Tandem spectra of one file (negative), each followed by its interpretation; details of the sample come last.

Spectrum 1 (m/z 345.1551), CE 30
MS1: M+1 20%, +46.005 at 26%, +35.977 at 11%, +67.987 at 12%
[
59.0137: 100 "C2H3O2-",
87.0089: 51 "C3H3O3-",
106.1006: 19,
113.0609: 17 "C6H9O2-",
135.9997: 18,
345.1556: 53 "C16H25O8- (precursor)"
]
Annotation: Tentative composition C16H25O8-. Confidence 0.72. tR 313 s.

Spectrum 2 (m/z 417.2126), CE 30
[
59.0138: 100 "C2H3O2-",
87.0088: 4,
88.8937: 4,
108.9492: 4
]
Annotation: The ion is C20H33O9-. This scan alone may not settle the call. Confidence 0.96. The spectrum may be mixed. tR 313 s.

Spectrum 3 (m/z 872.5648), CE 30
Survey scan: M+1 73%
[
152.9985: 11,
223.1348: 12 "C13H19O3-",
231.7825: 10,
279.2328: 100 "C18H31O2-",
281.2503: 19,
293.2126: 47 "C18H29O3-"
]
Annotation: Tentative composition C46H83NO12P-. Confidence 0.66. tR 313 s.

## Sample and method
Organism: Caenorhabditis elegans
MS platform: Thermo Orbitrap ID-X Tribrid
Run details: genotype: wild type; time: day 1 adult; material: whole worms (day 1 adults); method: negative mode lipidomics, C18; medium: NGM plates with OP50, 51 mM NaCl; sample source: C.Elegans tissue
Project: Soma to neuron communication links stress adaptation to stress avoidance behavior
